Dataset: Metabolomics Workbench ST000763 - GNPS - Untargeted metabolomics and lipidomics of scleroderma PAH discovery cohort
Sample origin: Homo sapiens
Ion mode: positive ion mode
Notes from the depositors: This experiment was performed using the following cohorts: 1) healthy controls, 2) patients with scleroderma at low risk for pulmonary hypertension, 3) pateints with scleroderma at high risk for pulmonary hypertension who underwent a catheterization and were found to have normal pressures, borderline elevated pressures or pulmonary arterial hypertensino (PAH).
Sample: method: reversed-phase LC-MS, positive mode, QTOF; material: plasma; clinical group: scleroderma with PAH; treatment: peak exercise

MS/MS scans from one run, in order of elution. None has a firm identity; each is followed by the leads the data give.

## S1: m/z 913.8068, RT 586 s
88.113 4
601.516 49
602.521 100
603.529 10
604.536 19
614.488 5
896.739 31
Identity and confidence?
Composition C58H106NO6+; not identified further. The selected precursor is its M+1 isotope peak.

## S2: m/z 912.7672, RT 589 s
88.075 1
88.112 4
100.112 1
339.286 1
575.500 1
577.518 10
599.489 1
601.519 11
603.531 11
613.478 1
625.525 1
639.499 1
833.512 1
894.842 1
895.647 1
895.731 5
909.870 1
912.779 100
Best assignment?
Composition C57H102NO7+; not identified further. Likely class: Glycerolipids. Estimated probability 0.99.
Peaks: 577.518: C37H69O4+; 599.489: C35H67O7+; 601.519: C39H69O4+; 639.499: C41H67O5+

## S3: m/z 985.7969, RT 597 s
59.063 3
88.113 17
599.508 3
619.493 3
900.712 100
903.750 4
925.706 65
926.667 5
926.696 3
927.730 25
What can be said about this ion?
Ion formula probably C63H105N2O6+. Another ion of the same compound would help confirm this. Estimated probability 0.67.
Peaks: 88.113: C5H14N+; 900.712: C58H94NO6+; 927.730: C60H97NO6+•

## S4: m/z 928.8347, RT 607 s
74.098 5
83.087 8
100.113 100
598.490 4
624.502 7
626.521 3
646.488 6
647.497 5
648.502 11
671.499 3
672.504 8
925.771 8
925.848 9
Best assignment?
Ion formula probably C59H110NO6+. A better scan would help confirm this.

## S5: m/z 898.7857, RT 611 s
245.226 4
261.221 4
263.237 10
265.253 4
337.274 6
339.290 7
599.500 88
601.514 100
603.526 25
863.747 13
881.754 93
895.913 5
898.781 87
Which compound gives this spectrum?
Composition C57H104NO6+; not identified further.

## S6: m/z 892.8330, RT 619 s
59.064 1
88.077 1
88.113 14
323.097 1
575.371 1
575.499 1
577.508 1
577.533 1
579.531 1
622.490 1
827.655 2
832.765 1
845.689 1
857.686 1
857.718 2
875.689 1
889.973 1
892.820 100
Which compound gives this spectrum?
Ion formula probably C56H110NO6+. Likely class: Glycerolipids. A better scan would help confirm this. Estimated probability 0.79.

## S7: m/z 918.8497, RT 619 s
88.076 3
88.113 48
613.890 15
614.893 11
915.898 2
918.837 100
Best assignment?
Ion formula probably C58H112NO6+. Estimated probability 0.64.

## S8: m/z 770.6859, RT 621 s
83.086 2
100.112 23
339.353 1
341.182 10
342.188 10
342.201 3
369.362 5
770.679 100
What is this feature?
Low-mass fragments fit 100.112 C6H14N+, 83.086 C6H11+. Formula: undetermined. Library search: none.
